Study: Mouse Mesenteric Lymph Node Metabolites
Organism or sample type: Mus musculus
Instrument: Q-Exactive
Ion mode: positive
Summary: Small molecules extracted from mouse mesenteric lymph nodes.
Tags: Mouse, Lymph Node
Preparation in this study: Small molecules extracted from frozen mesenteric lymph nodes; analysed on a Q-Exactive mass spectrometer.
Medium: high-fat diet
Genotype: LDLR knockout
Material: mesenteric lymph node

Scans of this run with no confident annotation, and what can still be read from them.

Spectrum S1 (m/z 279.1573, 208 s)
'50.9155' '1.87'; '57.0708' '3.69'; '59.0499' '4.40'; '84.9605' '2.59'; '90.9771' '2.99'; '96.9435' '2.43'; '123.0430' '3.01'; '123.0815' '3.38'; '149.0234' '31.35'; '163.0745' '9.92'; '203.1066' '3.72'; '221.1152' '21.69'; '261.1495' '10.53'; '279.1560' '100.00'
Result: Composition C14H24NaO4+; not identified further. A better scan would help confirm this.

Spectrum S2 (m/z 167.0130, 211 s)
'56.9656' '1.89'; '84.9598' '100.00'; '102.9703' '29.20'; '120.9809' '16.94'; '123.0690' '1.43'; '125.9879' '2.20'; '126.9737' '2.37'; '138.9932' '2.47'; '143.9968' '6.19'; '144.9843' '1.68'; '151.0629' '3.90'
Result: Likely inorganic or metal-containing ion.

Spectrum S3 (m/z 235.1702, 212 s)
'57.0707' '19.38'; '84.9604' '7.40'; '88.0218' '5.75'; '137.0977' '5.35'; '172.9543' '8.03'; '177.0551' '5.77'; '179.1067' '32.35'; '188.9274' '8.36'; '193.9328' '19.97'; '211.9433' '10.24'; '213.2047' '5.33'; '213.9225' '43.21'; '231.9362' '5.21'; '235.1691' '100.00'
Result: Best ion formula, uncertain: C15H23O2+. A better scan would help confirm this.

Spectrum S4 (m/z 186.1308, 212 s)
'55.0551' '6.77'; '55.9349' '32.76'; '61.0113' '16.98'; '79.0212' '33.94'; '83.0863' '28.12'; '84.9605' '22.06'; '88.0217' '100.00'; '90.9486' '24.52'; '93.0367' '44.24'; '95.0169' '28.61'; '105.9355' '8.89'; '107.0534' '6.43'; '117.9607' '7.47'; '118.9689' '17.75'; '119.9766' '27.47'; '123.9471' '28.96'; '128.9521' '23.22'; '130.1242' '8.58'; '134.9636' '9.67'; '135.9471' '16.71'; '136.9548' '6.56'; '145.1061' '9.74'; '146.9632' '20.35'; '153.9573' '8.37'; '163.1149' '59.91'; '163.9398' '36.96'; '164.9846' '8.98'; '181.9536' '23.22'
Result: Best ion formula, uncertain: C10H20NS+. Some main peaks are unassigned, so the spectrum may be mixed.

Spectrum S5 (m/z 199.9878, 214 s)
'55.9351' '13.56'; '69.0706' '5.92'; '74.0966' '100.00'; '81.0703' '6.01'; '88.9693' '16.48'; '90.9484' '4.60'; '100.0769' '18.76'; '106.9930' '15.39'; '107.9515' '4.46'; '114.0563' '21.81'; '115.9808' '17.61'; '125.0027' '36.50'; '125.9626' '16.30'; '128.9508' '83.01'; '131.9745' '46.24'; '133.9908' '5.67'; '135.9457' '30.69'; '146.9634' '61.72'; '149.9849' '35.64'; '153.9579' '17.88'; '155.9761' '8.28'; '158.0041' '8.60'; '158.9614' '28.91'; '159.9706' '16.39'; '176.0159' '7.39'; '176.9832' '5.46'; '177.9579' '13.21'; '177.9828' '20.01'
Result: Likely inorganic or metal-containing ion.

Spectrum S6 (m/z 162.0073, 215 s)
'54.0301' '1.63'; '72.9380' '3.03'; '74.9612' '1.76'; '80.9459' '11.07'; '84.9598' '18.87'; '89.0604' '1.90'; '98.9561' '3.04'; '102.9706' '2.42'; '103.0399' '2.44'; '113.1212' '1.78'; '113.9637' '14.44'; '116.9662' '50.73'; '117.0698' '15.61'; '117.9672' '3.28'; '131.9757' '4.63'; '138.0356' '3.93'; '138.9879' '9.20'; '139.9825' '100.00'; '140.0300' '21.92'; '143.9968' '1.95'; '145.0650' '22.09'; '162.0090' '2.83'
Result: Likely inorganic or metal-containing ion.

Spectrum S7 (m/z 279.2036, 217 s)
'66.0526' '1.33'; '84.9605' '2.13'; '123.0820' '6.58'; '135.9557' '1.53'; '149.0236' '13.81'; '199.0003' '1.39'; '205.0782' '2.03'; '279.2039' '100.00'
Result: Composition C14H28N2NaO2+; not identified further. Another ion of the same compound would help confirm this.

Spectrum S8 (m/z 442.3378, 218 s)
'57.0339' '6.60' "C3H5O+"; '59.0496' '100.00' "C3H7O+"; '60.0533' '3.02'; '89.0598' '4.71' "C4H9O2+ (*COC(C)CO)"; '101.0969' '1.16'; '115.0770' '3.07'; '117.0911' '36.74' "C6H13O2+"; '118.0952' '1.32'; '133.0870' '1.83'; '152.0577' '2.01'; '175.1332' '12.95' "C9H19O3+"; '176.1379' '1.27'; '233.1746' '4.04' "C12H25O4+"; '425.3192' '3.09'
Result: [M+NH4]+ of C21H44O8, probably PPG (7), CC(O)COC(C)COC(C)COC(C)COC(C)COC(C)COC(C)CO. Class: Organooxygen compounds.
Possible structures for C21H44O8 [M+NH4]+ (probability): PPG (7), CC(O)COC(C)COC(C)COC(C)COC(C)COC(C)COC(C)CO (0.85); CC(O)COCC(C)OCC(C)OCC(C)OCC(C)OCC(C)OCC(C)O (0.03); not listed (0.12)

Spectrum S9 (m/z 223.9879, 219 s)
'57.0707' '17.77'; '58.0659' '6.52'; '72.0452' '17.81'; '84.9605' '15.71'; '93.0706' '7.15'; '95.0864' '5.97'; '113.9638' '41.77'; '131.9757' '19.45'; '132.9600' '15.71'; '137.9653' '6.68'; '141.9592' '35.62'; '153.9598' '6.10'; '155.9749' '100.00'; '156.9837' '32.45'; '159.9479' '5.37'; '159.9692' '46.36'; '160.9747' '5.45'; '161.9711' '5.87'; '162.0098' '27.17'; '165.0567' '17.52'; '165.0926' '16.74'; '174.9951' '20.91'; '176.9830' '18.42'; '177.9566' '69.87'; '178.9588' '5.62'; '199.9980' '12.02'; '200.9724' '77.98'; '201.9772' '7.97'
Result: Likely inorganic or metal-containing ion.

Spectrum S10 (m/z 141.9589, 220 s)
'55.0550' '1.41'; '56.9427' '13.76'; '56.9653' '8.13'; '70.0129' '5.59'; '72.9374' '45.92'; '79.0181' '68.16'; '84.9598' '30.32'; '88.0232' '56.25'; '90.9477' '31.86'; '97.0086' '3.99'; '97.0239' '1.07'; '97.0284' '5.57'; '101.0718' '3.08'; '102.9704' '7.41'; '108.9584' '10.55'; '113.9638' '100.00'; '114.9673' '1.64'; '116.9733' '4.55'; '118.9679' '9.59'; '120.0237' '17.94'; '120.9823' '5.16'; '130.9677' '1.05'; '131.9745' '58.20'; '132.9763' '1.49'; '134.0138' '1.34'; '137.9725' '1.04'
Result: Likely inorganic or metal-containing ion.

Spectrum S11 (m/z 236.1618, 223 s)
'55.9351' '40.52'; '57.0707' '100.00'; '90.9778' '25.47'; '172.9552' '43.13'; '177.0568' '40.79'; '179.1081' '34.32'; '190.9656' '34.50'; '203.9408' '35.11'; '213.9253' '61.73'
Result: Likely inorganic or metal-containing ion. A better scan would help confirm this.

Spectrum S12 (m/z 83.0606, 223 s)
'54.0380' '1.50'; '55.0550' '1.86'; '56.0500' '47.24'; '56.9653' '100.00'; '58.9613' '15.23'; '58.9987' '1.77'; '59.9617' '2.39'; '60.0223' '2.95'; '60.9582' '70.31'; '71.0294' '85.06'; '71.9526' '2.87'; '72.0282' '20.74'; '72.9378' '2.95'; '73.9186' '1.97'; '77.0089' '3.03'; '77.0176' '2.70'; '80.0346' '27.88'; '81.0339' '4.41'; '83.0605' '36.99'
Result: Best ion formula, uncertain: C4H7N2+. This spectrum alone may not be enough to confirm it. Some main peaks are unassigned, so the spectrum may be mixed.

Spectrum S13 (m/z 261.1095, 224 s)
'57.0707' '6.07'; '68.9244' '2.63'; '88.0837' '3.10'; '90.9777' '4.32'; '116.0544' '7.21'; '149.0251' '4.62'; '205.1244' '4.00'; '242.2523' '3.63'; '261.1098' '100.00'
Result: Best ion formula, uncertain: C13H18NaO4+. Another ion of the same compound would help confirm this.

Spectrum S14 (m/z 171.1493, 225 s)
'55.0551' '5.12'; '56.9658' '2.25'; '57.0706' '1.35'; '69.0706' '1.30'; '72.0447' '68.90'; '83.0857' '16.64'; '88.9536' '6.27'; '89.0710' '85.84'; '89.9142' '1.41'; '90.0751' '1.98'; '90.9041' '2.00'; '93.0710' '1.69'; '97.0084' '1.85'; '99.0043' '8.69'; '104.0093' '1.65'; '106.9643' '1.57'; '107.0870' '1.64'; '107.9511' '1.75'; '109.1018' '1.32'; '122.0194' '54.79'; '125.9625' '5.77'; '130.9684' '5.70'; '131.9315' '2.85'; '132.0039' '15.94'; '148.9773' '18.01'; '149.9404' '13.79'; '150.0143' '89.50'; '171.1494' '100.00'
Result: Composition C9H19N2O+; not identified further. A better scan would help confirm this.

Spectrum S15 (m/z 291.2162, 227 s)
'56.9668' '1.76'; '57.0340' '100.00' "C3H5O+"; '58.0378' '2.05'; '59.0496' '19.43' "C3H7O+"; '73.0282' '1.75'; '81.0704' '7.48' "C6H9+"; '95.0869' '2.41'; '99.0814' '13.57' "C6H11O+"; '115.0768' '10.95'; '117.0921' '2.98'; '157.1224' '14.61' "C9H17O2+"; '193.8978' '2.53'; '213.2513' '2.34'; '220.8571' '2.30'; '238.9553' '2.77'
Result: Tentatively C=CCOCC(C)OCC(C)OCC(C)OCC(C)O or a related isomer (C15H30O5, [M+H]+).
Possible structures for C15H30O5 [M+H]+ (probability): C=CCOCC(C)OCC(C)OCC(C)OCC(C)O (0.40); 2-[2-[2-(2-prop-2-enoxypropoxy)propoxy]propoxy]propan-1-ol, C=CCOC(C)COC(C)COC(C)COC(C)CO (0.18); not listed (0.42)
